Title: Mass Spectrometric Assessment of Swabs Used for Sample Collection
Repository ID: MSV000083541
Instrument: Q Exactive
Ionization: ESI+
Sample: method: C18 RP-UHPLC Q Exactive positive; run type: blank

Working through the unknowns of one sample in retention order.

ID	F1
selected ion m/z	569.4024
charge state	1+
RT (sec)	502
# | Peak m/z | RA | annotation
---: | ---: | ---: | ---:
1 | 57.0702 | 14 | C4H9+
2 | 59.0496 | 3 | C3H7O+
3 | 71.0858 | 6 | C5H11+
4 | 78.8790 | 3 | 
5 | 83.0857 | 3 | C6H11+
6 | 85.1015 | 7 | C6H13+
7 | 89.0595 | 11 | 
8 | 94.0210 | 3 | 
9 | 124.9997 | 4 | 
10 | 133.0859 | 5 | 
11 | 180.9556 | 4 | 
12 | 209.0136 | 4 | 
13 | 227.2002 | 4 | C14H27O2+
14 | 404.4963 | 3 | 
15 | 569.4023 | 100 | C30H58NaO8+ precursor
END
[M+Na]+ of C30H58O8; a weak lead is CCCCCCCCC=CCCCCCCCC(=O)OCCOCCOCCOCCOCCOCCO or something close to it. Another ion of the same compound would help confirm this.

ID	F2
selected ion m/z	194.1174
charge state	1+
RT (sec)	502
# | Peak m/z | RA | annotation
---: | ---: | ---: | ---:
1 | 58.0656 | 17 | C3H8N+
2 | 70.9419 | 1 | 
3 | 107.0492 | 1 | 
4 | 109.9586 | 2 | 
5 | 111.9681 | 9 | 
6 | 112.9666 | 2 | 
7 | 117.8414 | 1 | 
8 | 129.9787 | 6 | 
9 | 135.0441 | 56 | C8H7O2+ (C3H9N lost)
10 | 138.0660 | 2 | 
11 | 188.9244 | 3 | 
12 | 194.1174 | 100 | C11H16NO2+ precursor
END
Ion formula C11H16NO2+; adduct and structure open. This scan alone may not settle the call.
Candidates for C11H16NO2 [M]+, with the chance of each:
  (4-carboxyphenyl)methyl-trimethylazanium, C[N+](C)(C)Cc1ccc(C(=O)O)cc1, p=47%
  other, p=53%

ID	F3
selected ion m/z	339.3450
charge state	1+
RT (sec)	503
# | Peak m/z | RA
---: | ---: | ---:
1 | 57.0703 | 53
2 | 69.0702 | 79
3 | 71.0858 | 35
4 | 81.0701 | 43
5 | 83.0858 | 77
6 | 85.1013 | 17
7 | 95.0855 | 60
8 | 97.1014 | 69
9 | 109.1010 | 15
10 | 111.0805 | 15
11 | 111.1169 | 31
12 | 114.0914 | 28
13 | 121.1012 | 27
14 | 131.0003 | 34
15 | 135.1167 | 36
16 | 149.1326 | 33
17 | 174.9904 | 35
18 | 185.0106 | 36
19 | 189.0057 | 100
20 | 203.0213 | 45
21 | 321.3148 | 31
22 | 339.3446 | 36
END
Ion formula probably C22H44NO+. What was isolated is the M+1 isotope of that ion.
